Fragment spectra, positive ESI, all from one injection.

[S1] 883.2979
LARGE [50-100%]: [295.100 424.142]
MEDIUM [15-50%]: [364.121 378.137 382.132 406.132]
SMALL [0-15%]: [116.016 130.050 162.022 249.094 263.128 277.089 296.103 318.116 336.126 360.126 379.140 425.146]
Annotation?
Ion formula probably C40H55N2O16S2+. This ion alone may not settle the call. RT = 232 s

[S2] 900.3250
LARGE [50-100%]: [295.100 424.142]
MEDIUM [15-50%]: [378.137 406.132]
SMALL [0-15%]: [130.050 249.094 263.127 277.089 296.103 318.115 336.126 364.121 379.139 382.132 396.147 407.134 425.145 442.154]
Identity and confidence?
Ion C40H58N3O16S2+, likely [2M+NH4]+ of C20H27NO8S; structure open. This ion alone may not settle the call. RT = 233 s

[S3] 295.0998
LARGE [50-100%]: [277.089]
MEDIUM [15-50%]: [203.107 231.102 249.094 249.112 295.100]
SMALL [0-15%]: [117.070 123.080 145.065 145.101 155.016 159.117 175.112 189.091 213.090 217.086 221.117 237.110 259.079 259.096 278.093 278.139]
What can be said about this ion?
Losses from the precursor: H2O to 277.089, 2 H2O to 259.079, CH2O2 to 249.094. Peaks explained: 277.089 C15H17O3S+, 231.102 C14H15O3+, 203.107 C13H15O2+. Ion C15H19O4S+, likely [M+H]+ of C15H18O4S; structure open. RT = 233 s.
Structure candidates for C15H18O4S [M+H]+, most likely first: Hirsutenol F, CC1(C)C(=O)C2=C(C1O)C1(C)C3CSC2C1(O)CC3=O 19% | CC1(C)C2=CC(=O)OC2(O)CC2C=C(C(=O)S)CCC21 (in silico) 7% | something else 74%

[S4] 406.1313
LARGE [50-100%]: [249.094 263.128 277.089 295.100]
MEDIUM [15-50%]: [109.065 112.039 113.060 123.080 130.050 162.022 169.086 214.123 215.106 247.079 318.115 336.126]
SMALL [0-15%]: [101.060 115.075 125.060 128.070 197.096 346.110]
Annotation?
Losses from the precursor: C5H7NO3 to 277.089. Fragments: 318.115 C17H20NO3S+, 295.100 C15H19O4S+, 277.089 C15H17O3S+, 263.128 C15H19O4+, 249.094 C14H17O2S+, 162.022 C5H8NO3S+. Ion formula probably C20H24NO6S+. RT = 233 s

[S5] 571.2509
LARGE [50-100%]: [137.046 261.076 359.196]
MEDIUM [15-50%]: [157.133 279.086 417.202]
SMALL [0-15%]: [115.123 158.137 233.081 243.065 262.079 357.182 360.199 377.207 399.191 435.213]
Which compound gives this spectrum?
Small ions: 157.133 C8H17N2O+, 137.046 C5H5N4O+. Formula candidates: C27H35N6O8+ (score 0.12, explains 98%). RT = 234 s

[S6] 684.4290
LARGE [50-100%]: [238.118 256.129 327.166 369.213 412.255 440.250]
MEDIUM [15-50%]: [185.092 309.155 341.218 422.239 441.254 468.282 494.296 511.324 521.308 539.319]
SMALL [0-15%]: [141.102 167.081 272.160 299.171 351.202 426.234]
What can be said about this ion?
Small ions: 167.081 C8H11N2O2+, 141.102 C7H13N2O+. RT = 235 s

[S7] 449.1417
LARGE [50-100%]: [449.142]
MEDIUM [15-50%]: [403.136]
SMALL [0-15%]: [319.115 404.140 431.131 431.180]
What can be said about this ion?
Losses from the precursor: CH2O2 to 403.136. Ion formula probably C20H26NaO10+. RT = 236 s

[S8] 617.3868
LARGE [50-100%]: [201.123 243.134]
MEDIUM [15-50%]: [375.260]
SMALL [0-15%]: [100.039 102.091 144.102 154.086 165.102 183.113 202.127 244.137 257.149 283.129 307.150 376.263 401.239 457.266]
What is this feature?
Main product ions: 375.260 C17H35N4O5+, 283.129 C13H19N2O5+, 257.149 C12H21N2O4+, 243.134 C11H19N2O4+, 201.123 C9H17N2O3+, 165.102 C9H13N2O+. Tentatively CCC(=O)NCCCCCN(O)C(=O)CCC(=O)NCCCCCN(O)C(=O)CCC(=O)NCCCCCN(O)C(C)=O or a related isomer (C28H52N6O9, [M+H]+). RT = 236 s.
Structure candidates for C28H52N6O9 [M+H]+, most likely first: CCC(=O)NCCCCCN(O)C(=O)CCC(=O)NCCCCCN(O)C(=O)CCC(=O)NCCCCCN(O)C(C)=O 31% | something else 69%

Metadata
Sample origin: Streptomyces sp.
Instrument: Q Exactive
Sample metadata: material: culture extract; time: 14 days; method: C18 reversed phase, positive mode DDA, Q Exactive; medium: ISP-2 agar; extract: methanol
Project: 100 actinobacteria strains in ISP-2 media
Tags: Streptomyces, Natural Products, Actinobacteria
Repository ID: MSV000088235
